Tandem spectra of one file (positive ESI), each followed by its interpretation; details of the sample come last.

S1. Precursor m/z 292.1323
136.0780 10000 C8H10NO+, 119.0516 5435 C8H7O+, 91.0546 2542 C7H7+, 188.0754 2065, 146.0620 968 C9H8NO+, 118.0687 814, 144.0830 448 C10H10N+, 107.0509 431 C7H7O+
Assignment: Tentative composition C14H18N3O4+. A better scan would help confirm this. Observed at 140 s.
Ranked candidates for C14H17N3O4 [M+H]+: 27% NC(CO)C(=O)NC(Cc1c[nH]c2ccccc12)C(=O)O; 73% none of these

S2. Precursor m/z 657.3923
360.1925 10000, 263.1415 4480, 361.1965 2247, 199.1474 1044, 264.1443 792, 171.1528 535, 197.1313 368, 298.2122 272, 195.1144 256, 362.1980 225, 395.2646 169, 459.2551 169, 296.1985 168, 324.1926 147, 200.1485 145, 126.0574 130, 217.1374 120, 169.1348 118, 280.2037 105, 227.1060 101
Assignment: Likely CC(C)C(N)C(=O)NC(C(=O)NC(C(=O)N1CCCC1C(=O)N1CCCC1C(=O)NC(Cc1ccccc1)C(=O)O)C(C)C)C(C)C or a close isomer (C34H52N6O7, [M+H]+). Observed at 230 s.
Ranked candidates for C34H52N6O7 [M+H]+: 72% CC(C)C(N)C(=O)NC(C(=O)NC(C(=O)N1CCCC1C(=O)N1CCCC1C(=O)NC(Cc1ccccc1)C(=O)O)C(C)C)C(C)C; 28% none of these

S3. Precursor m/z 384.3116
338.3065 10000 C21H40NO2+, 170.1198 2861 C9H16NO2+, 339.3096 2661, 133.0683 1649, 152.1080 1613 C9H14NO+, 198.1153 1488 C10H16NO3+, 384.3103 1201 precursor, 124.1157 939, 284.2572 416 C17H34NO2+, 114.0549 373, 223.0783 368, 340.3122 340, 216.1260 292, 171.1252 275, 105.0699 245, 199.1179 227, 127.0414 211, 195.0882 207, 107.0872 193, 98.0608 185, 233.0609 160, 125.1130 155
Assignment: Tentative composition C22H42NO4+. Observed at 427 s.

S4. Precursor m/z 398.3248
352.3238 10000 C22H42NO2+, 184.1354 4744 C10H18NO2+, 353.3262 2258, 398.3280 1261 precursor, 138.1313 749, 212.1311 721 C11H18NO3+, 185.1403 561, 166.1252 560 C10H16NO+, 98.0607 471 C5H8NO+, 230.1413 384, 354.3312 361, 284.2591 306, 144.0683 285, 156.0672 281, 110.0628 261, 128.0725 247, 121.1030 161, 296.2926 152, 282.2445 138, 114.0585 130, 127.0428 127, 194.1207 126
Assignment: Tentative composition C23H44NO4+. Observed at 436 s.

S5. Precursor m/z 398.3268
352.3230 10000 C22H42NO2+, 184.1357 3784 C10H18NO2+, 353.3254 2283, 138.1304 1261, 398.3253 991 precursor, 212.1316 722 C11H18NO3+, 98.0605 499 C5H8NO+, 166.1252 410 C10H16NO+, 144.0673 409 C6H10NO3+, 185.1393 382, 230.1411 373, 156.0674 356, 354.3259 318, 284.2610 241, 128.0732 232, 127.0416 197, 139.1342 196, 99.0460 123, 213.1324 119
Assignment: Tentative composition C23H44NO4+. Observed at 438 s.

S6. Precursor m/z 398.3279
352.3238 10000 C22H42NO2+, 184.1353 2654 C10H18NO2+, 353.3256 2040, 398.3262 1587 precursor, 138.1303 1149 C9H16N+, 212.1304 781 C11H18NO3+, 166.1246 508 C10H16NO+, 230.1404 426 C11H20NO4+, 156.0672 357, 98.0610 349, 128.0732 306, 185.1380 272, 284.2604 244, 144.0661 226, 354.3297 193, 110.0620 161, 127.0412 160, 213.1340 103
Assignment: Tentative composition C23H44NO4+. Observed at 449 s.

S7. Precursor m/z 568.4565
368.3524 10000 C23H46NO2+, 311.2964 2998 C20H39O2+, 369.3557 2333, 568.4559 891 precursor, 394.3684 535 C25H48NO2+, 123.1157 504 C9H15+, 102.0932 475 C5H12NO+, 312.3006 419
Assignment: Likely formula C33H61NO6 ([M+H]+, ion C33H62NO6+). Observed at 556 s.
Ranked candidates for C33H61NO6 [M+H]+: 21% CCCCCCCCCCCCCCCCCC(=O)OCCN1C(C)(C)CC(OC(=O)CCC(=O)O)CC1(C)C (in silico); 79% none of these

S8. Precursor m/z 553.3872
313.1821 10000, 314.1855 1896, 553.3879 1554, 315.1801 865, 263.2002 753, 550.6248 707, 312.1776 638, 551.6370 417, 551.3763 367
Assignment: Likely formula C30H58O5S ([M+Na]+, ion C30H58NaO5S+). Observed at 689 s.
Ranked candidates for C30H58O5S [M+Na]+: 37% Didodecyl 3,3'-sulphinylbispropionate, CCCCCCCCCCCCOC(=O)CC[S+]([O-])CCC(=O)OCCCCCCCCCCCC; 63% none of these

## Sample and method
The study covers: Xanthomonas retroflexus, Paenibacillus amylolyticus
Mass spectrometer: microTOF LC
Preparation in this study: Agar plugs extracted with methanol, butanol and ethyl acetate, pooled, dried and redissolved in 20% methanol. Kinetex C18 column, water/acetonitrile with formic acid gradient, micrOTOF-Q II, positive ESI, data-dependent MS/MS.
Sample metadata: extract: pooled methanol, butanol and ethyl acetate; medium: 50% tryptic soy agar; time: 24 h
Project: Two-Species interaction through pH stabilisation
Keywords: Metabolomics, Bacteria
